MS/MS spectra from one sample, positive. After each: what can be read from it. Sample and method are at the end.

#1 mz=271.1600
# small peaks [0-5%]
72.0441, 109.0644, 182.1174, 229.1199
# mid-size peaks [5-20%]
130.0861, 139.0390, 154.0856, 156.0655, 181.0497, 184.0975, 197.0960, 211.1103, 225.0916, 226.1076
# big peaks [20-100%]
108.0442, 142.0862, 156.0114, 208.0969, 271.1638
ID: Fragments with one fitting formula: 108.0442 C6H6NO+. RT 178 s.

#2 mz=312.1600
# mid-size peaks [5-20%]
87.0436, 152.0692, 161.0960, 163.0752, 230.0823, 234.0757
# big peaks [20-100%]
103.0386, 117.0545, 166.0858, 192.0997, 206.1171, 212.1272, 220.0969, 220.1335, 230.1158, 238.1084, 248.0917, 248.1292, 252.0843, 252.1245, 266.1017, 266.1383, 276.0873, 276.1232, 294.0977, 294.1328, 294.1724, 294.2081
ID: Fragments with one fitting formula: 117.0545 C5H9O3+, 103.0386 C4H7O3+, 87.0436 C4H7O2+. RT 181 s.

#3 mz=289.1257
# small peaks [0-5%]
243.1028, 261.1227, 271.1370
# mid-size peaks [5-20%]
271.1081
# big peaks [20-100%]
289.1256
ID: The ion is C11H22NaO7+. Another ion of the same compound would help confirm this. RT 269 s.

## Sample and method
Source given for the study: environmental samples
MS platform: Q Exactive
Preparation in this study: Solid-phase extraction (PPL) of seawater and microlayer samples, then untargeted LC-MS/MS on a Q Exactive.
Material: total organic matter
Extract: solid-phase extraction (PPL)
Setting: seaspray mesocosm
Project: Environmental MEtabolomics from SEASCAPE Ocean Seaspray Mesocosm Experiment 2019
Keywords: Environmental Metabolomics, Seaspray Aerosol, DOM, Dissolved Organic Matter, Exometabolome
